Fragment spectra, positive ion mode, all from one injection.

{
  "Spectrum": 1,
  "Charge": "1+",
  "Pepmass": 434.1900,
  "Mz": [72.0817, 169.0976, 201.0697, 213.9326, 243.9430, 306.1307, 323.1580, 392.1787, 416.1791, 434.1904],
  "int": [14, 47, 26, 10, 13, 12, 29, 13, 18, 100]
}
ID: Low-mass fragments fit 72.0817 C4H10N+. Eluted at 360 s.

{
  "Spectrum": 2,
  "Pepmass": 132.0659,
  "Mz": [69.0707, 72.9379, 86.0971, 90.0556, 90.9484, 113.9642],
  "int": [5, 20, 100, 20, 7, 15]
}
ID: Likely formula C5H9NO3 ([M+H]+, ion C5H10NO3+). Much of the strong signal is not assigned to this ion. Eluted at 275 s.

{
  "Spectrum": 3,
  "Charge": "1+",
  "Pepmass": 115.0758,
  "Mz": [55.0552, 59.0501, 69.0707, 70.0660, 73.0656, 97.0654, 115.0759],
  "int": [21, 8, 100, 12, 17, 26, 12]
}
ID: Precursor loses H2O to 97.0654, C2H2O to 73.0656, CH2O2 to 69.0707, C2H4O2 to 55.0552. Low-mass fragments fit 97.0654 C6H9O+, 73.0656 C4H9O+, 70.0660 C4H8N+, 69.0707 C5H9+, 59.0501 C3H7O+, 55.0552 C4H7+. Eluted at 212 s.

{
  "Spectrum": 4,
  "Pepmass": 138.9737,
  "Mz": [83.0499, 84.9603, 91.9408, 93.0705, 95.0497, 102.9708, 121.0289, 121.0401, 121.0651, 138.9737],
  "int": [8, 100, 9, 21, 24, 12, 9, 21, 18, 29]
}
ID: Not annotated. Eluted at 253 s.

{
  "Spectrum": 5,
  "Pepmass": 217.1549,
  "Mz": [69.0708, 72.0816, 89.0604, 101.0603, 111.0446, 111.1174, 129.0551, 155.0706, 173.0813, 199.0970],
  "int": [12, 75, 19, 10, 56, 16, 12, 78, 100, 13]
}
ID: Likely formula C10H20N2O3 ([M+H]+, ion C10H21N2O3+). Eluted at 216 s.

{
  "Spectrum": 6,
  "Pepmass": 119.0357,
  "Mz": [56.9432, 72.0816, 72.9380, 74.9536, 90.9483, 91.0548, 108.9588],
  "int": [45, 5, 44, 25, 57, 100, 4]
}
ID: Unknown. Eluted at 200 s.

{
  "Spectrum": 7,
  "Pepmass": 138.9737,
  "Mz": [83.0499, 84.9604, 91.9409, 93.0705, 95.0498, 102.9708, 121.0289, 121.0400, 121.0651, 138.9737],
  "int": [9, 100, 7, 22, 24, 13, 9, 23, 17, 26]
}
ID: No annotation. Eluted at 276 s.

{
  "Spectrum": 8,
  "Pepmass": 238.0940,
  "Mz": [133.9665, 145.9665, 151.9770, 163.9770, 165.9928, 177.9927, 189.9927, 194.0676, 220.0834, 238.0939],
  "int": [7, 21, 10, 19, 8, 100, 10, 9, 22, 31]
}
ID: Likely formula C9H11N5O3 ([M+H]+, ion C9H12N5O3+). Much of the strong signal is not assigned to this ion. Eluted at 372 s.

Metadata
Sample origin: Mus musculus
Acquired on: Q-Exactive
Study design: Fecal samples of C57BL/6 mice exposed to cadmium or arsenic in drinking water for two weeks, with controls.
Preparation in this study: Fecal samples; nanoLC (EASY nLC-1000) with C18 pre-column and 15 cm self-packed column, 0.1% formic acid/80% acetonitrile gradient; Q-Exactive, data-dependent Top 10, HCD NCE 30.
Sample metadata: time: 2 weeks exposure; method: nanoLC Q-Exactive positive DDA; strain: C57BL/6; material: feces; medium: drinking water
Title: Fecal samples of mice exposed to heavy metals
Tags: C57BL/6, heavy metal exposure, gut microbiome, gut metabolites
